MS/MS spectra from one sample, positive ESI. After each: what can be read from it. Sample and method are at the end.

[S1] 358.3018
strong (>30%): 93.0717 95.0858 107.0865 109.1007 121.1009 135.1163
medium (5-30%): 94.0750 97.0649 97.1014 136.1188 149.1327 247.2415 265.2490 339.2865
Probably MG 18:1, C21H40O4, as [M+H]+. The selected precursor is its M+1 isotope peak. tR 8.3 min.

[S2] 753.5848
strong (>30%): 146.9818 [C2H5NaO4P+] 184.0728 697.4800
medium (5-30%): 86.0988 551.4992 570.5242 571.4689 572.4741 573.4797 574.4826 694.5087 695.5045 698.4777 753.5894 [C41H83N2NaO6P+ precursor]
Best ion formula, uncertain: C41H83N2NaO6P+. tR 8.9 min.

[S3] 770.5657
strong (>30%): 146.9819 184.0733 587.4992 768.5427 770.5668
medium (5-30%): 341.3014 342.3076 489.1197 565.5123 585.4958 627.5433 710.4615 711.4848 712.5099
Best ion formula, uncertain: C43H81NO8P+. tR 8.9 min.

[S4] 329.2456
strong (>30%): 91.0555 95.0868 105.0709 [C8H9+] 117.0707 [C9H9+] 119.0863 [C9H11+] 121.1017 [C9H13+] 129.0701 [C10H9+] 131.0867 133.1006 [C10H13+ (C12H20O2 lost)] 145.1018 [C11H13+ (C11H20O2 lost)] 147.1158 [C11H15+ (C11H18O2 lost)] 157.1010 [C12H13+ (C10H20O2 lost)] 159.1157 173.1321 [C13H17+ (C9H16O2 lost)]
Composition C22H33O2+; not identified further. tR 8.2 min.

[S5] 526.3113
strong (>30%): 184.0736 [C5H15NO4P+] 341.3036 [C21H41O3+ (C3H8NO6P lost)]
medium (5-30%): 88.0406 95.0857 [C7H11+] 98.9853 104.1079 [C5H14NO+] 106.0506 [C3H8NO3+] 109.1022 [C8H13+] 155.0106 [C3H8O5P+] 173.0211 [C3H10O6P+] 342.3055 354.3004 [C21H40NO3+ (C3H9O6P lost)] 355.2998
weak (<5%): 308.2896
A weak lead: LPS 18:0, C24H48NO9P, [M+H]+. tR 8.0 min.

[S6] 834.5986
strong (>30%): 184.0719 [C9H12O4+•]
medium (5-30%): 146.9815 649.5141 [C36H74O7P+ (C12H11NO lost)] 651.5297 773.5087 775.5179 832.5853 834.5953 [C48H85NO8P+ precursor]
weak (<5%): 86.0990 185.0752 207.9965 650.4999 774.5056 776.5220
Composition C48H85NO8P+; not identified further. Class: Glycerophospholipids. This scan alone may not settle the call. tR 9.4 min.

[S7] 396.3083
strong (>30%): 91.0553 105.0701 [C8H9+] 119.0860 [C9H11+] 129.0707 [C10H9+] 131.0856 [C10H11+] 133.1007 [C10H13+] 143.0858 [C11H11+] 145.1025 147.1173 [C11H15+] 157.0990 171.1155 175.1480 [C13H19+] 199.1455 203.1783 [C15H23+ (C8H19NO4 lost)]
A weak lead: MG 20:4, C23H38O4, [M+NH4]+. tR 7.8 min.

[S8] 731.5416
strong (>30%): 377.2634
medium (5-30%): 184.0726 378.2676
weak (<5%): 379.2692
Composition C42H76NaO8+; not identified further. This scan alone may not settle the call. tR 7.8 min.

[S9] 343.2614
strong (>30%): 91.0557 105.0721 107.0849 [C8H11+] 119.0855 [C9H11+] 129.0712 131.0861 [C10H11+] 145.1010 [C11H13+ (C12H22O2 lost)] 159.1183
medium (5-30%): 117.0712 133.0999 147.1165 [C11H15+ (C12H20O2 lost)] 157.1011 [C12H13+ (C11H22O2 lost)] 185.1308 187.1495
A weak lead: FA 22:6 methyl ester, C23H34O2, [M+H]+. tR 9.0 min.

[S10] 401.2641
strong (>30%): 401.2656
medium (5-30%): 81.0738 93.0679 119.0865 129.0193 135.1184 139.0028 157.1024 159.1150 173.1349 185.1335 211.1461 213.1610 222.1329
Best ion formula, uncertain: C23H38NaO4+. tR 7.8 min.

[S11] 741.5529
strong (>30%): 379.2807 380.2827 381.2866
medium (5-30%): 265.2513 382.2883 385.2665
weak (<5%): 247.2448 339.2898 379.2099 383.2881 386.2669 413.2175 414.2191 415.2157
Tentative formulas, best first: C41H78N2O7P+ (95% of fragment height). tR 8.4 min.

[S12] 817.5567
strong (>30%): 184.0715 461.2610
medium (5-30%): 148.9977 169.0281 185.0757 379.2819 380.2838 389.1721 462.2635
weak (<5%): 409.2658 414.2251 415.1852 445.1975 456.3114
Best ion formula, uncertain: C47H79NO8P+. The selected precursor is its M+1 isotope peak. tR 8.4 min.

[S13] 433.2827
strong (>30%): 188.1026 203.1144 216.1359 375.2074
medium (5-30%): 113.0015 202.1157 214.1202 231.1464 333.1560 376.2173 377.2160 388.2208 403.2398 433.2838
Composition C28H37N2O2+; not identified further. This scan alone may not settle the call. Some main peaks are unassigned, so the spectrum may be mixed. tR 9.1 min.

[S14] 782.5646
strong (>30%): 146.9816 [C2H5NaO4P+] 184.0719 [C9H12O4+•]
medium (5-30%): 185.0753 443.2508 502.3224 577.5165 597.4761 599.4973 600.5056 [C33H72NNaO4P+ (C9H10O4 lost)] 721.4719 723.4897 [C39H73NaO8P+ (C3H9N lost)] 724.4930 780.5402 782.5622 [C42H82NNaO8P+ precursor]
Best ion formula, uncertain: C42H82NNaO8P+. tR 9.4 min.

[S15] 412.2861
strong (>30%): 104.0535 [C4H10NS+] 133.0313 [C5H9O2S+] 150.0576 [C5H12NO2S+]
medium (5-30%): 93.0697 [C7H9+] 95.0868 105.0484 123.0462 132.9939 136.0141 149.1346 161.1316 [C12H17+] 226.0557 318.2755 364.2831 [C22H38NO3+ (CH4S lost)]
A weak lead: FA 18:2 amide of methionine, C23H41NO3S, [M+H]+. tR 8.0 min.

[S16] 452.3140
strong (>30%): 120.0814 [C8H10N+]
medium (5-30%): 91.0546 [C7H7+] 93.0720 103.0525 105.0709 [C8H9+] 113.0033 119.0914 131.0511 143.0879 149.0966 [C10H13O+] 166.0803 169.0296 203.1804 [C15H23+] 340.2879
Ion C29H42NO3+, likely [M+H]+ of C29H41NO3; structure open. tR 8.3 min.
Candidates for C29H41NO3 [M+H]+, with the chance of each: O=C(CCCCCCCCCCCCCc1ccccc1)NC(Cc1ccccc1)C(=O)O (in silico) (0.20) | none of these (0.80)

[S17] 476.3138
strong (>30%): 120.0815 [C8H10N+] 166.0844
medium (5-30%): 103.0552 [C8H7+] 105.0715 119.0839 129.0713 131.0859 [C10H11+] 133.1031 145.1028 147.1137 159.1179 [C12H15+] 171.1171 [C13H15+] 185.1317 [C14H17+] 201.1244
Probably FA 22:6 amide of phenylalanine, C31H41NO3, as [M+H]+. This scan alone may not settle the call. tR 8.2 min.

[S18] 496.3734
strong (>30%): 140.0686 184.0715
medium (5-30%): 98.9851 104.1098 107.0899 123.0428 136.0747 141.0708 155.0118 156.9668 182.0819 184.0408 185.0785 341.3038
Best ion formula, uncertain: C25H55NO6P+. This scan alone may not settle the call. tR 8.0 min.

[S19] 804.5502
strong (>30%): 146.9818 625.5157 749.5084 [C43H74O8P+ (C3H5N lost)]
medium (5-30%): 86.0971 [C5H12N+] 184.0742 [C5H15NO4P+] 599.5034 [C39H67O4+] 603.5326 [C39H71O4+] 621.4857 623.5005 624.5039 745.4794 [C43H70O8P+ (C3H9N lost)] 747.4915 [C43H72O8P+ (C3H7N lost)] 748.4965 804.5494 [C46H79NO8P+ precursor]
Composition C46H79NO8P+; not identified further. Class: Glycerophospholipids. This scan alone may not settle the call. tR 8.8 min.

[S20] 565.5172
strong (>30%): 135.1173 [C10H15+] 149.1334 [C11H17+] 247.2415 [C18H31+] 265.2494
medium (5-30%): 95.0854 [C7H11+] 107.0876 109.1021 [C8H13+] 121.1026 123.1169 [C9H15+] 163.1477 [C12H19+] 177.1619 191.1805 [C14H23+] 248.2410 266.2550
Composition C36H69O4+; not identified further. Class: Fatty Acyls. tR 8.9 min.

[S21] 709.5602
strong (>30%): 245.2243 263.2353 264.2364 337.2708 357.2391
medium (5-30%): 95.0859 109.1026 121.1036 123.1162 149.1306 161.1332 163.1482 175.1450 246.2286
Best ion formula, uncertain: C42H77O8+. This scan alone may not settle the call. tR 7.9 min.

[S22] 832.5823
strong (>30%): 146.9827 [C2H5NaO4P+] 184.0725 649.5143 773.5106 [C43H75NaO8P+ (C3H9N lost)] 832.5839 [C46H84NNaO8P+ precursor]
medium (5-30%): 86.0974 [C5H12N+] 627.5300 647.4911 650.5177 651.5225 652.5325 [C42H70NO4+ (C4H14NaO4P lost)] 774.5161 775.5245 [C43H77NaO8P+ (C3H7N lost)] 776.5234 [C42H76NNaO8P+ (C4H8 lost)]
Best ion formula, uncertain: C46H84NNaO8P+. Class: Glycerophospholipids. tR 8.8 min.

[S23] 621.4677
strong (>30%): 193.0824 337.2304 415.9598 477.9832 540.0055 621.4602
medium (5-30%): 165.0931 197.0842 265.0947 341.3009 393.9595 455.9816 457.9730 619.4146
Best ion formula, uncertain: C35H66NaO7+. This scan alone may not settle the call. Some main peaks are unassigned, so the spectrum may be mixed. tR 8.5 min.

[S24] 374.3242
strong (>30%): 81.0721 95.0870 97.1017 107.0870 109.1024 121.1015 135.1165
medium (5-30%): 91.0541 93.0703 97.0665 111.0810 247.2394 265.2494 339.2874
Probably MG 18:1, C21H40O4, as [M+NH4]+. tR 8.4 min.

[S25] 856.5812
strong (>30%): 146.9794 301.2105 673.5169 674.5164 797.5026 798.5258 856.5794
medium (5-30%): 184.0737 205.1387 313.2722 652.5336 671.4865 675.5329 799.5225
Best ion formula, uncertain: C48H84NNaO8P+. tR 8.8 min.

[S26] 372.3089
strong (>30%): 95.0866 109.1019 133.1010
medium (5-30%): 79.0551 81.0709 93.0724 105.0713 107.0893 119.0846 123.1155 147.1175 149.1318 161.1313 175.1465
Composition C21H42NO4+; not identified further. tR 7.8 min.

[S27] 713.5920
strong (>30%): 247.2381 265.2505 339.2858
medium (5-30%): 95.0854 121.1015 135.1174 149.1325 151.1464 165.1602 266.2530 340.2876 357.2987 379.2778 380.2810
Composition C42H81O8+; not identified further. This scan alone may not settle the call. Some main peaks are unassigned, so the spectrum may be mixed. tR 8.4 min.

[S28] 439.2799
strong (>30%): 98.9850 [H4O4P+] 155.0101 [C3H8O5P+] 183.0413 [C5H12O5P+] 313.2715
medium (5-30%): 95.0890 99.1172 [C7H15+] 109.0989 127.0156 [C2H8O4P+] 133.0313 133.0999 146.1082 203.1754 240.2396 314.2746
Tentatively CCCCCCCCCCCCCCCC(=O)OCC(O)COP(=O)(O)OCC or a related isomer (C21H43O7P, [M+H]+). Class: Glycerophospholipids. tR 8.0 min.
Candidates for C21H43O7P [M+H]+, with the chance of each: CCCCCCCCCCCCCCCC(=O)OCC(O)COP(=O)(O)OCC (0.70) | none of these (0.30)

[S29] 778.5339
strong (>30%): 146.9813 [C2H5NaO4P+] 184.0715 721.4800 [C39H71NaO8P+ (C3H7N lost)] 723.4916
medium (5-30%): 86.0960 [C5H12N+] 177.1095 185.0742 575.4942 577.5316 595.4595 597.4904 [C39H65O4+ (C3H13NNaO4P lost)] 598.4875 599.4954 719.4718
Best ion formula, uncertain: C42H78NNaO8P+. Class: Glycerophospholipids. tR 8.9 min.

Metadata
Sample origin: Mus musculus
Instrument: maXis 4G
Study design: Mice were gavaged with vehicle or bile acids (glycocholic, taurocholic, a mix of novel phenylalanocholic, leucocholic and tyrosocholic acids, and PLT). Feces, blood and gut and liver tissues were sampled to follow bile acid metabolism and distribution.
Extract: methanol-water (7:3)
Treatment: glycocholic acid gavage
Material: jejunum
Title: Bile acids gavage experiment
